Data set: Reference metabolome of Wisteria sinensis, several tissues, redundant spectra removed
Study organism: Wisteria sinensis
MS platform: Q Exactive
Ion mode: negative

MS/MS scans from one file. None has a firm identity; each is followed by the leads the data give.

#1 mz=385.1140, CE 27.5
strong (>30%): 175.0027 190.0263 [C10H6O4-•] 205.0499 [C11H9O4-] 223.0612 [C11H11O5-]
medium (5-30%): 59.0125 71.0125 85.0282 149.0234 164.0468 193.0137 [C9H5O5-] 206.0538 208.0370 [C10H8O5-•] 247.0606 [C13H11O5-] 385.1133 [precursor]
Annotation: Ion formula probably C17H21O10-. The call may need more than this one scan. Estimated probability 0.77.

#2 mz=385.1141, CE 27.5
strong (>30%): 149.0234 164.0470 190.0265 [C10H6O4-•] 205.0500 [C11H9O4-] 223.0612 [C11H11O5-] 232.0372 [C12H8O5-•] 247.0609 [C13H11O5-]
medium (5-30%): 59.0125 175.0029 179.0705 [C10H11O3-] 206.0573 208.0371 [C10H8O5-•] 221.0813 [C12H13O4-] 265.0717 [C13H13O6-]
Annotation: Ion C17H21O10-, likely [M-H]- of C17H22O10; structure open. Estimated probability 0.97.
Structure candidates for C17H22O10 [M-H]-, most likely first: Sinapoylhexoside, COc1cc(C=CC(=O)OC2OC(CO)C(O)C(O)C2O)cc(OC)c1O 0.08; COc1cc(C=CC(=O)OC2C(CO)OC(O)C(O)C2O)cc(OC)c1O 0.03; COc1cc(C=CC(=O)OC2C(O)OC(CO)C(O)C2O)cc(OC)c1O (in silico) 0.03; not listed 0.86

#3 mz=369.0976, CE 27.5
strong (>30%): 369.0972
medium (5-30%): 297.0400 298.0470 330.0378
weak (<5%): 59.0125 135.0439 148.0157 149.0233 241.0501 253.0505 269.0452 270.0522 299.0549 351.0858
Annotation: Ion C20H17O7-, likely [M-H]- of C20H18O7; structure open.

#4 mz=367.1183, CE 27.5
strong (>30%): 309.0402 [C17H9O6- (loss of C4H10)] 352.0948 [C20H16O6-•] 367.1187 [precursor]
medium (5-30%): 188.0107 200.0105 201.0183 297.0403 [C16H9O6- (loss of C5H10)] 310.0439 349.0711 353.0979
weak (<5%): 175.0032 253.0502 [C15H9O4-] 281.0450 [C16H9O5- (loss of C5H10O)] 351.0877
Annotation: Tentatively Icaritin, COc1ccc(-c2oc3c(CC=C(C)C)c(O)cc(O)c3c(=O)c2O)cc1 or a related isomer (C21H20O6, [M-H]-). Estimated probability 0.59.

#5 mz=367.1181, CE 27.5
strong (>30%): 309.0402 [C17H9O6- (loss of C4H10)] 352.0947 [C20H16O6-•] 367.1182 [precursor]
medium (5-30%): 188.0104 297.0405 [C16H9O6- (loss of C5H10)] 310.0435 353.0982
weak (<5%): 175.0026 200.0107 201.0188 253.0497
Annotation: Tentatively Icaritin, COc1ccc(-c2oc3c(CC=C(C)C)c(O)cc(O)c3c(=O)c2O)cc1 or a related isomer (C21H20O6, [M-H]-). Estimated probability 0.60.

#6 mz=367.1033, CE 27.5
strong (>30%): 93.0333 173.0446 191.0553 [C7H11O6-]
medium (5-30%): 85.0282 87.0075 111.0440 134.0363 193.0498 [C10H9O4-] 367.1024 [precursor]
weak (<5%): 67.0176 71.0126 192.0585
Annotation: Tentatively 3-O-Feruloylquinic acid, COc1cc(C=CC(=O)OC2CC(O)(C(=O)O)CC(O)C2O)ccc1O or a related isomer (C17H20O9, [M-H]-). The call may need more than this one scan. Estimated probability 0.60.
Structure candidates for C17H20O9 [M-H]-, most likely first: 3-O-Feruloylquinic acid, COc1cc(C=CC(=O)OC2CC(O)(C(=O)O)CC(O)C2O)ccc1O 0.27; 4-Feruloylquinic acid, COc1cc(C=CC(=O)OC2C(O)CC(O)(C(=O)O)CC2O)ccc1O 0.18; COc1ccc(C=CC(=O)OC2C(O)CC(O)(C(=O)O)CC2O)cc1O 0.09; COc1ccc(C=CC(=O)OC2CC(O)(C(=O)O)CC(O)C2O)cc1O 0.06; Methyl chlorogenate, COC(=O)C1(O)CC(O)C(O)C(OC(=O)C=Cc2ccc(O)c(O)c2)C1 0.05; not listed 0.35

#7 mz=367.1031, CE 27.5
strong (>30%): 134.0362 193.0498 [C10H9O4-]
medium (5-30%): 117.0333 149.0600 [C9H9O2-] 173.0449 [C7H9O5-] 191.0552 194.0532 367.1039 [precursor]
weak (<5%): 135.0393
Annotation: Ion formula probably C17H19O9-. The call may need more than this one scan. Estimated probability 0.66.
Structure candidates for C17H20O9 [M-H]-, most likely first: 3-O-Feruloylquinic acid, COc1cc(C=CC(=O)OC2CC(O)(C(=O)O)CC(O)C2O)ccc1O 0.24; 4-Feruloylquinic acid, COc1cc(C=CC(=O)OC2C(O)CC(O)(C(=O)O)CC2O)ccc1O 0.16; COc1ccc(C=CC(=O)OC2C(O)CC(O)(C(=O)O)CC2O)cc1O 0.08; COc1ccc(C=CC(=O)OC2CC(O)(C(=O)O)CC(O)C2O)cc1O 0.06; Methyl chlorogenate, COC(=O)C1(O)CC(O)C(O)C(OC(=O)C=Cc2ccc(O)c(O)c2)C1 0.05; not listed 0.41

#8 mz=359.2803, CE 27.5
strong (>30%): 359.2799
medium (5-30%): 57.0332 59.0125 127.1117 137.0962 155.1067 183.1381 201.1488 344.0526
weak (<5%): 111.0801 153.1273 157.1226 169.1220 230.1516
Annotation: No formula scored well. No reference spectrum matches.

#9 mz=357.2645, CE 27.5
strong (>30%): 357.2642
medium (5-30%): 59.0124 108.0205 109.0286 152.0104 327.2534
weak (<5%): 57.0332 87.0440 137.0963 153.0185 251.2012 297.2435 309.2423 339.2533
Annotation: Ion formula probably C20H37O5-.

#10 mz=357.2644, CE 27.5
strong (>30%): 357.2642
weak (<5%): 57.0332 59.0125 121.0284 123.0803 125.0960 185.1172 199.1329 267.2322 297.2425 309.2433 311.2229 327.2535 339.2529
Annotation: Composition C20H37O5-; not identified further.

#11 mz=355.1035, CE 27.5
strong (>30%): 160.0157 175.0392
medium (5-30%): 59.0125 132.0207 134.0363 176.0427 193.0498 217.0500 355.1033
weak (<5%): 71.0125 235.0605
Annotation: Ion formula probably C16H19O9-. The call may need more than this one scan.

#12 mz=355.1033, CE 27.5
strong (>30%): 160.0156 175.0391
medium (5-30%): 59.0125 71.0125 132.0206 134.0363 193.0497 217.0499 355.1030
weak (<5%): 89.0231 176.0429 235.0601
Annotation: Ion formula probably C16H19O9-. The call may need more than this one scan.

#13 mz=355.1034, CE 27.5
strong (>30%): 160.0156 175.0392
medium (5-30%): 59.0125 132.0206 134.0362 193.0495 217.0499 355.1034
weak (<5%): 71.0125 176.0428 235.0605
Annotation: Ion formula probably C16H19O9-. The call may need more than this one scan.

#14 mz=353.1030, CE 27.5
strong (>30%): 353.1029 [precursor]
medium (5-30%): 297.0403 [C16H9O6- (loss of C4H8)] 298.0479 [C16H10O6-•] 309.0406 [C17H9O6- (loss of C3H8)] 330.0379
weak (<5%): 148.0156 149.0234 241.0505 [C14H9O4-] 253.0503 [C15H9O4-] 269.0456 [C15H9O5- (loss of C5H8O)] 270.0529 [C15H10O5-•] 281.0457 [C16H9O5- (loss of C4H8O)] 310.0458 325.1079 [C19H17O5- (loss of CO)]
Annotation: Composition C20H17O6-; not identified further. Likely class: Isoflavonoids. Estimated probability 1.00.

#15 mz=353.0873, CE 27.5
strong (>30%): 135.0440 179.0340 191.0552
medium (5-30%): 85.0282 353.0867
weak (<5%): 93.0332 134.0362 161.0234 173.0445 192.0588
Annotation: Ion formula probably C16H17O9-. The call may need more than this one scan.

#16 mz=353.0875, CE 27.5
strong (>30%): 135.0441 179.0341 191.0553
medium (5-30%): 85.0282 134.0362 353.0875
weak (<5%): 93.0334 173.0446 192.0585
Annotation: Ion formula probably C16H17O9-. The call may need more than this one scan.

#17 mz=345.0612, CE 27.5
strong (>30%): 313.0351 [C16H9O7- (loss of CH4O)] 345.0610 [precursor]
medium (5-30%): 59.0125 63.0226 65.0019 83.0125 107.0127 125.0232 151.0024 169.0134 198.0318 214.0263 242.0212 314.0399
Annotation: Ion C17H13O8-, likely [M-H]- of C17H14O8; structure open. Estimated probability 0.84.

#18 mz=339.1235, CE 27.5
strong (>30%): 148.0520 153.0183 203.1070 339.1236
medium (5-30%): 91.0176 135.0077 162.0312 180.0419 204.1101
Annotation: Ion C20H19O5-, likely [M-H]- of C20H20O5; structure open.

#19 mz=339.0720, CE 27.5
strong (>30%): 177.0185 [C9H5O4-]
medium (5-30%): 59.0126 119.0493 133.0285 147.0443 [C9H7O2-] 149.0599 163.0391 178.0217 189.0548 339.0721 [precursor]
weak (<5%): 109.0280 161.0235 175.0389 217.0504 [C12H9O4-]
Annotation: Likely Esculin, O=c1ccc2cc(OC3OC(CO)C(O)C(O)C3O)c(O)cc2o1 or a close isomer (C15H16O9, [M-H]-). Estimated probability 0.89.
Structure candidates for C15H16O9 [M-H]-, most likely first: Esculin, O=c1ccc2cc(OC3OC(CO)C(O)C(O)C3O)c(O)cc2o1 0.12; O=c1ccc2c(O)cc(OC3OC(CO)C(O)C(O)C3O)cc2o1 0.05; O=c1cc(OC2OC(CO)C(O)C(O)C2O)c2cccc(O)c2o1 0.04; Daphnin, O=c1ccc2ccc(OC3OC(CO)C(O)C(O)C3O)c(O)c2o1 0.04; Cichoriin, O=c1ccc2cc(O)c(OC3OC(CO)C(O)C(O)C3O)cc2o1 0.03; not listed 0.72

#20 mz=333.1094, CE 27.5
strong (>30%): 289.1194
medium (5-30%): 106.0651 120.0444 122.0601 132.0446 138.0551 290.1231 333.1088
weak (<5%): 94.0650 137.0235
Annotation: Losses from the precursor: CO2 to 289.1194. No formula scored well. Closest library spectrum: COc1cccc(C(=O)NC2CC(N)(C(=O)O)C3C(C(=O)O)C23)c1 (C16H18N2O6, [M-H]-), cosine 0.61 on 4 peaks; too weak to name it.

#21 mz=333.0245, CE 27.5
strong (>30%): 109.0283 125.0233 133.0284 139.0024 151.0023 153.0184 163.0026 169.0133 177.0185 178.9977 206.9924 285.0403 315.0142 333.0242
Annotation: Composition C15H9O9-; not identified further.

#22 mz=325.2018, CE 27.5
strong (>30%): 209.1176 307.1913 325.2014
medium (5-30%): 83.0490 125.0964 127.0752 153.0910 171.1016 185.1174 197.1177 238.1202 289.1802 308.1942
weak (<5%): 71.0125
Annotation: Losses from the precursor: H2O to 307.1913, 2 H2O to 289.1802. No formula scored well. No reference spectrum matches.

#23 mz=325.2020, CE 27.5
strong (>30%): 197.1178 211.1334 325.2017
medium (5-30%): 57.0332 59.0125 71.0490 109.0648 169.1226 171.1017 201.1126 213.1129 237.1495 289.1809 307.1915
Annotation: Losses from the precursor: H2O to 307.1915, 2 H2O to 289.1809. No formula scored well. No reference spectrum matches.

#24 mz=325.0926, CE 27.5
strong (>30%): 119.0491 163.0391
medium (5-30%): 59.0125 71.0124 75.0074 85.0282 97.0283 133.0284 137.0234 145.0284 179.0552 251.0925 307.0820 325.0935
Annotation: Ion C15H17O8-, likely [M-H]- of C15H18O8; structure open.

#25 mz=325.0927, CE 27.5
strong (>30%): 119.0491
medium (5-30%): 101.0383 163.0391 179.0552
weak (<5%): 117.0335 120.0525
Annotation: Ion formula probably C15H17O8-. The call may need more than this one scan.

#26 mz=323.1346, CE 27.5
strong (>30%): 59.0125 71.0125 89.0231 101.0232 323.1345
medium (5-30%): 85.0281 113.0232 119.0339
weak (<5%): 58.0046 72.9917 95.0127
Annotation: Ion formula probably C13H23O9-. The call may need more than this one scan.

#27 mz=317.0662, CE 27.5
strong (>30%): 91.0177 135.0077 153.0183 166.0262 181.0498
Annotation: Composition C16H13O7-; not identified further.

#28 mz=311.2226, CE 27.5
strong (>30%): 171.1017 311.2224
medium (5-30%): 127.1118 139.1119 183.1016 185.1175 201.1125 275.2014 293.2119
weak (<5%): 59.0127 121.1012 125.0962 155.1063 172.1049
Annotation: Ion formula probably C18H31O4-. The call may need more than this one scan.

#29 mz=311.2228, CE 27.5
strong (>30%): 311.2228 [precursor]
medium (5-30%): 59.0125 129.0909 153.1276 [C10H17O-] 157.0862 181.1224 197.1177 [C11H17O3-] 211.1335 [C12H19O3-] 213.1491 [C12H21O3- (loss of C6H10O)] 293.2122 [C18H29O3- (loss of H2O)]
weak (<5%): 99.0803 113.0962 199.1336 [C11H19O3-] 275.2015 [C18H27O2- (loss of 2 H2O)]
Annotation: Ion formula probably C18H31O4-. The call may need more than this one scan. Estimated probability 0.83.
